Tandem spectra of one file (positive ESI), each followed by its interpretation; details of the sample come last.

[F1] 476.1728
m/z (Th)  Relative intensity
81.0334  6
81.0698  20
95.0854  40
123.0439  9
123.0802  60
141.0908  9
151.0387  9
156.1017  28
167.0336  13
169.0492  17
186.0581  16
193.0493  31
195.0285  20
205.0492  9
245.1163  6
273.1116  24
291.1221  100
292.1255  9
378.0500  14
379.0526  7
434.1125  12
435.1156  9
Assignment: Candidate ion formulas, none certain: C24H30NO7S+ 0.69. Under C24H30NO7S+: peaks explained: 291.1221 C16H19O5+, 273.1116 C16H17O4+, 245.1163 C15H17O3+, 205.0492 C11H9O4+, 195.0285 C9H7O5+, 193.0493 C10H9O4+, 186.0581 C8H12NO2S+, 169.0492 C8H9O4+, 167.0336 C8H7O4+, 156.1017 C8H14NO2+, 151.0387 C8H7O3+, 141.0908 C8H13O2+, 123.0802 C8H11O+, 123.0439 C7H7O2+, 95.0854 C7H11+, 81.0698 C6H9+, 81.0334 C5H5O+. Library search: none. Eluted at 5.1 min.

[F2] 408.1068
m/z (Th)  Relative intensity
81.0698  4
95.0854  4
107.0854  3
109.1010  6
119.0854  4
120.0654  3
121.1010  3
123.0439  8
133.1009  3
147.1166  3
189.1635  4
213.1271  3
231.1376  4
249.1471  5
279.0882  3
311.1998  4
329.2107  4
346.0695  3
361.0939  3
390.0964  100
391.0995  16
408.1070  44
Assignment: Likely formula C22H17NO7 ([M+H]+, ion C22H18NO7+). (p = 0.77). Eluted at 5.1 min.
Assigned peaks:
- 81.0698: C6H9+
- 119.0854: C9H11+
- 123.0439: C7H7O2+
- 390.0964: C22H16NO6+ (H2O lost)
- 408.1070: precursor

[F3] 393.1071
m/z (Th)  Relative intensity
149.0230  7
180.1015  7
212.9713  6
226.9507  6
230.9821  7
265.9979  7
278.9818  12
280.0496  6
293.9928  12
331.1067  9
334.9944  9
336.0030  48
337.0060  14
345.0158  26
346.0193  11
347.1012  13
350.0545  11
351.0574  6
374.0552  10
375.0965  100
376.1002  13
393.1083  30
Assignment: Tentative composition C21H17N2O6+. Eluted at 5.2 min.

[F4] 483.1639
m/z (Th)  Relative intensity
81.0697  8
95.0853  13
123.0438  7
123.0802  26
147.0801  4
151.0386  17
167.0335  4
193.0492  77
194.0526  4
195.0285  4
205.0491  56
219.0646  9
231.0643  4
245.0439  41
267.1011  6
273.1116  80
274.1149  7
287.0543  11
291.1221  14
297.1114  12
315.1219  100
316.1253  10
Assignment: Candidate ion formulas, none certain: C26H27O9+ 0.88. Under C26H27O9+: peaks explained: 315.1219 C18H19O5+, 297.1114 C18H17O4+, 291.1221 C16H19O5+, 287.0543 C15H11O6+, 273.1116 C16H17O4+, 267.1011 C17H15O3+, 245.0439 C13H9O5+, 219.0646 C12H11O4+, 205.0491 C11H9O4+, 193.0492 C10H9O4+, 167.0335 C8H7O4+, 151.0386 C8H7O3+, 123.0802 C8H11O+, 123.0438 C7H7O2+, 95.0853 C7H11+, 81.0697 C6H9+. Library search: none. Eluted at 5.2 min.

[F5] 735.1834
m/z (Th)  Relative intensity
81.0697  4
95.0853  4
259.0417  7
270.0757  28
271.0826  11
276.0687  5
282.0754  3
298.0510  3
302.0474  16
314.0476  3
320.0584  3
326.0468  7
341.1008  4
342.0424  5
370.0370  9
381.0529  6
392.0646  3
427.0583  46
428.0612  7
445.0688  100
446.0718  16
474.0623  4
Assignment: Candidate ion formulas, none certain: C30H36N2NaO18+ 0.45. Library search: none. Eluted at 5.2 min.

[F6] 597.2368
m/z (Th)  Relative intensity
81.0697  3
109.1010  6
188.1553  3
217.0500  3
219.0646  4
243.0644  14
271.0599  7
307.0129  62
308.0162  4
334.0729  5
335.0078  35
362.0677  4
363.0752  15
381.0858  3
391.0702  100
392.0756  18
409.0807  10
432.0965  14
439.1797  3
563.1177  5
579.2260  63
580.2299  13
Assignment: Losses from the precursor: H2O to 579.2260. By mass alone: 109.1010 C8H13+. Candidate ion formulas, none certain: C30H37N4O7S+ 0.19. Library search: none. Eluted at 5.2 min.

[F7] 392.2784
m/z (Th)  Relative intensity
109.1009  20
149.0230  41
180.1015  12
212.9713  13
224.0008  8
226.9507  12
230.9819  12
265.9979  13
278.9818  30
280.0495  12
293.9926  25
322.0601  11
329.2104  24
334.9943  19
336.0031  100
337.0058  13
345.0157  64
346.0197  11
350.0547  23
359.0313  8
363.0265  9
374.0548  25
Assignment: Composition C23H38NO4+; not identified further. This scan alone may not settle the call. Eluted at 5.3 min.

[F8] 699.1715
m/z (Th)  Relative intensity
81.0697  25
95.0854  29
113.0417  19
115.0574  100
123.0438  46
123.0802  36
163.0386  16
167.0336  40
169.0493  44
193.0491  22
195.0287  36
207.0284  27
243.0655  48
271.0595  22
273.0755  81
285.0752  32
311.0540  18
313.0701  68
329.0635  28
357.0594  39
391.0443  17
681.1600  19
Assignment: Losses from the precursor: H2O to 681.1600. By mass alone: 169.0493 C8H9O4+, 123.0802 C8H11O+, 123.0438 C7H7O2+, 95.0854 C7H11+, 81.0697 C6H9+. Candidate ion formulas, none certain: C34H35O14S+ 0.34. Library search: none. Eluted at 5.3 min.

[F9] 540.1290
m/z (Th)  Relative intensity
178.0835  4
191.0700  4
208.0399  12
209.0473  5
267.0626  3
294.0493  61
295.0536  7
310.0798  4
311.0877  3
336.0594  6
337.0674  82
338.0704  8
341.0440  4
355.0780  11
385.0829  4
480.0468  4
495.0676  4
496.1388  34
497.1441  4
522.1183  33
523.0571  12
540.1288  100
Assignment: Losses from the precursor: H2O to 522.1183, CO2 to 496.1388. Candidate ion formulas, none certain: C21H31ClNO11S+ 0.12. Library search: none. Eluted at 5.3 min.

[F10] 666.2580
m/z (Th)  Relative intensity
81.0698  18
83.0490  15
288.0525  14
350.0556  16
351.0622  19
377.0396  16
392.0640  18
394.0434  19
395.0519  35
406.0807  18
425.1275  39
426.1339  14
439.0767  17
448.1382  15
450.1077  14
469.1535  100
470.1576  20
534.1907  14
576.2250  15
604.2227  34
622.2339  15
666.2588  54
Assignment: By mass alone: 83.0490 C5H7O+, 81.0698 C6H9+. No confident formula. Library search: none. Eluted at 5.3 min.

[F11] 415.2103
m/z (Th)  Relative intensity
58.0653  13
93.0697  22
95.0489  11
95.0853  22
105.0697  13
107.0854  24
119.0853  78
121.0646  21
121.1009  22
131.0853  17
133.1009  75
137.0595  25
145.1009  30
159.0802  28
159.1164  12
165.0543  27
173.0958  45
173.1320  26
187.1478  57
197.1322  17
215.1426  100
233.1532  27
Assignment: Likely formula C24H30O6 ([M+H]+, ion C24H31O6+). (p = 0.77). Eluted at 5.4 min.
Assigned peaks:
- 93.0697: C7H9+
- 95.0489: C6H7O+
- 95.0853: C7H11+
- 105.0697: C8H9+
- 107.0854: C8H11+
- 119.0853: C9H11+
- 121.0646: C8H9O+
- 131.0853: C10H11+
- 133.1009: C10H13+
- 137.0595: C8H9O2+
- 145.1009: C11H13+
- 159.0802: C11H11O+
- 159.1164: C12H15+
- 165.0543: C9H9O3+
- 173.0958: C12H13O+
- 173.1320: C13H17+
- 187.1478: C14H19+
- 197.1322: C15H17+
- 215.1426: C15H19O+
- 233.1532: C15H21O2+ (C9H10O4 lost)

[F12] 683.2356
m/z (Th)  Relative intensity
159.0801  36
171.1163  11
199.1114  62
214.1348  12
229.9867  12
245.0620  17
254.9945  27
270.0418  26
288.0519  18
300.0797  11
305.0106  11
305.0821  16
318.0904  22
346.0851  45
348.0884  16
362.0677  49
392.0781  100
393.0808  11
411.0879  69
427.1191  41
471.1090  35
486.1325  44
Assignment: By mass alone: 171.1163 C13H15+. No confident formula. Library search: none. Eluted at 5.4 min.

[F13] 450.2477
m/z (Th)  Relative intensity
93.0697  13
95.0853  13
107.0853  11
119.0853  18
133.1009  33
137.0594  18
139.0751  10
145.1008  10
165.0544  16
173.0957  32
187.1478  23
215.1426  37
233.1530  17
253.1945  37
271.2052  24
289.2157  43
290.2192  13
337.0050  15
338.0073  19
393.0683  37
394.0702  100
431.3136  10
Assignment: Tentative composition C24H36NO7+. (p = 0.59). Eluted at 5.4 min.
Assigned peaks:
- 93.0697: C7H9+
- 95.0853: C7H11+
- 107.0853: C8H11+
- 119.0853: C9H11+
- 133.1009: C10H13+
- 137.0594: C8H9O2+
- 139.0751: C8H11O2+
- 145.1008: C11H13+
- 165.0544: C9H9O3+
- 173.0957: C12H13O+
- 187.1478: C14H19+
- 215.1426: C15H19O+
- 233.1530: C15H21O2+
- 253.1945: C19H25+ (C5H11NO7 lost)
- 271.2052: C19H27O+ (C5H9NO6 lost)
- 289.2157: C19H29O2+ (C5H7NO5 lost)

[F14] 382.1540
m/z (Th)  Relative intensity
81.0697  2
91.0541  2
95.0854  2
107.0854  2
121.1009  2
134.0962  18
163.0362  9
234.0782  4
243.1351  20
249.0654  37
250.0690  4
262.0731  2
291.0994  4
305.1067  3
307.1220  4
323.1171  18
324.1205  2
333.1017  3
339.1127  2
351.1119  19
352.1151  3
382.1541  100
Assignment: [M+H]+ of C24H19N3O2, probably Benzomalvin-A, CN1C(=O)c2ccccc2-n2c(nc3ccccc3c2=O)C1Cc1ccccc1. Likely class: Pyrimidodiazepines. (p = 0.84). Eluted at 5.4 min.
Assigned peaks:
- 81.0697: C6H9+
- 91.0541: C7H7+ benzyl/tropylium
- 95.0854: C7H11+
- 107.0854: C8H11+
- 134.0962: C9H12N+
- 234.0782: C15H10N2O+•
- 249.0654: C15H9N2O2+ (C9H11N lost)
- 291.0994: C17H13N3O2+•
- 305.1067: C22H13N2+ (C2H7NO2 lost)
- 307.1220: C22H15N2+ (C2H5NO2 lost)
- 323.1171: C22H15N2O+ (C2H5NO lost)
- 333.1017: C23H13N2O+ (CH7NO lost)
- 339.1127: C22H15N2O2+ (C2H5N lost)
- 351.1119: C23H15N2O2+ (CH5N lost)
- 382.1541: precursor
Candidates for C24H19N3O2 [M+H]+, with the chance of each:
- 0.84 Benzomalvin-A, CN1C(=O)c2ccccc2-n2c(nc3ccccc3c2=O)C1Cc1ccccc1
- 0.16 other

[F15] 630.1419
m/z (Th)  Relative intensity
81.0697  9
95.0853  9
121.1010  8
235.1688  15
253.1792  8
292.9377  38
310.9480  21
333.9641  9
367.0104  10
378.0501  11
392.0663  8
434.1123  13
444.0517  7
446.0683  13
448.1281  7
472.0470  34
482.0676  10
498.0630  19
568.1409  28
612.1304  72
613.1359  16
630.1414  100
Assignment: Losses from the precursor: H2O to 612.1304. Candidate ion formulas, none certain: C27H29NNaO15+ 0.80. If right, neutral C27H29NO15, [M+Na]+. Under C27H29NNaO15+: assigned ions: 612.1304 C27H27NNaO14+, 568.1409 C26H27NNaO12+, 498.0630 C21H17NNaO12+, 482.0676 C21H17NNaO11+, 472.0470 C19H15NNaO12+, 446.0683 C18H17NNaO11+, 444.0517 C18H15NNaO11+, 392.0663 C10H18NO15+, 378.0501 C9H16NO15+, 367.0104 C9H12NaO14+, 333.9641 C7H5NNaO13+, 310.9480 C5H4NaO14+, 235.1688 C15H23O2+, 95.0853 C7H11+, 81.0697 C6H9+. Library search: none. Eluted at 5.4 min.

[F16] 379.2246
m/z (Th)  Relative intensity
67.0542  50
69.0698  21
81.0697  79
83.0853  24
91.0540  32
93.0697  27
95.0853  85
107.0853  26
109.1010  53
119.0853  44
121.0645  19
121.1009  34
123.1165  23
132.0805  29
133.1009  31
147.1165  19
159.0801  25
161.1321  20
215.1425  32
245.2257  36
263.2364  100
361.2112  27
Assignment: By mass alone: 161.1321 C12H17+, 147.1165 C11H15+, 133.1009 C10H13+, 132.0805 C9H10N+, 123.1165 C9H15+, 121.0645 C8H9O+, 119.0853 C9H11+, 109.1010 C8H13+, 107.0853 C8H11+, 95.0853 C7H11+, 93.0697 C7H9+, 91.0540 C7H7+, 83.0853 C6H11+, 81.0697 C6H9+, 69.0698 C5H9+, 67.0542 C5H7+. No confident formula. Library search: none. Eluted at 5.4 min.

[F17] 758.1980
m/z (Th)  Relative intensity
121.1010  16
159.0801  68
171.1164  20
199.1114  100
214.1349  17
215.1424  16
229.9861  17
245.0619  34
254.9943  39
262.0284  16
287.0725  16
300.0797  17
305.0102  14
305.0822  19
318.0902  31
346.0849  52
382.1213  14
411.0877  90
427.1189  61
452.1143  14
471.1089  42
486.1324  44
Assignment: By mass alone: 171.1164 C13H15+. No confident formula. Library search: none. Eluted at 5.5 min.

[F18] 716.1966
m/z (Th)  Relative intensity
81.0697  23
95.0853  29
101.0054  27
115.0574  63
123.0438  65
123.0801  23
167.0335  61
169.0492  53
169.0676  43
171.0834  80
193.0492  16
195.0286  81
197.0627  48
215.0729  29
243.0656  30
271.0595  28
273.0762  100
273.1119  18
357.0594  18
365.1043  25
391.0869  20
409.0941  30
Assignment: By mass alone: 169.0492 C8H9O4+, 123.0801 C8H11O+, 123.0438 C7H7O2+, 95.0853 C7H11+, 81.0697 C6H9+. No confident formula. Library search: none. Eluted at 5.5 min.

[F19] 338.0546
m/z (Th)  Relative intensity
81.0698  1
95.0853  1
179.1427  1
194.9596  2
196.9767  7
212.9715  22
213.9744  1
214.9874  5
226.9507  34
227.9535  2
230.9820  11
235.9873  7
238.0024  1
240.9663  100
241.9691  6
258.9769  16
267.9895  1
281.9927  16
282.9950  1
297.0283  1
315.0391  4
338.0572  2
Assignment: Likely inorganic or metal-containing ion. (p = 0.80). Eluted at 5.5 min.

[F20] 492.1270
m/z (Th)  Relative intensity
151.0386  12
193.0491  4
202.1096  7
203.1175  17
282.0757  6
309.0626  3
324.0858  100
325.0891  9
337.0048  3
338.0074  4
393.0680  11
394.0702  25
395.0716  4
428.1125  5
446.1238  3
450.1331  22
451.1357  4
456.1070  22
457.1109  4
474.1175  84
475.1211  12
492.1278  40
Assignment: Losses from the precursor: H2O to 474.1175, 2 H2O to 456.1070. No confident formula. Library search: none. Eluted at 5.5 min.

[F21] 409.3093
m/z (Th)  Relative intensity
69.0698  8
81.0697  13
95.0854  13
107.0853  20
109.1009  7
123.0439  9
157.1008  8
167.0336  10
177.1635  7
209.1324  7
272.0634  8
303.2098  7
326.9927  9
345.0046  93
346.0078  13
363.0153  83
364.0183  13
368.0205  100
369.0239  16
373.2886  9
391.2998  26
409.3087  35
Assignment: Losses from the precursor: H2O to 391.2998. By mass alone: 157.1008 C12H13+, 123.0439 C7H7O2+, 109.1009 C8H13+, 107.0853 C8H11+, 95.0854 C7H11+, 81.0697 C6H9+, 69.0698 C5H9+. No confident formula. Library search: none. Eluted at 5.5 min.

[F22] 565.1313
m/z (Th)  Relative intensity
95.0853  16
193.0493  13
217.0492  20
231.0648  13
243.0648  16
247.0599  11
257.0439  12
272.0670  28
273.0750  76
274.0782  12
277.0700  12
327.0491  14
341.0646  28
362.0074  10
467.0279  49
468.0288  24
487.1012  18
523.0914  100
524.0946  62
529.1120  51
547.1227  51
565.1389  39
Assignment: Likely formula C29H24O12 ([M+H]+, ion C29H25O12+). This scan alone may not settle the call. (p = 0.75). Eluted at 5.5 min.
Assigned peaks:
- 95.0853: C7H11+
- 193.0493: C10H9O4+
- 217.0492: C12H9O4+
- 231.0648: C13H11O4+
- 243.0648: C14H11O4+
- 247.0599: C13H11O5+
- 257.0439: C14H9O5+
- 272.0670: C15H12O5+•
- 273.0750: C15H13O5+
- 277.0700: C14H13O6+
- 327.0491: C17H11O7+
- 341.0646: C18H13O7+
- 487.1012: C27H19O9+ (C2H6O3 lost)
- 524.0946: C26H20O12+•
- 529.1120: C29H21O10+ (2 H2O lost)
- 547.1227: C29H23O11+ (H2O lost)
- 565.1389: precursor

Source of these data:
Organism: Alternaria
MS platform: Q Exactive
Sample: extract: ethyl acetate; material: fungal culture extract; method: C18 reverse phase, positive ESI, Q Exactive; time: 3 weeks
Data set: Chemical and Genetic Fungal Diversity
Tags: LCMS, ALTERNARIA
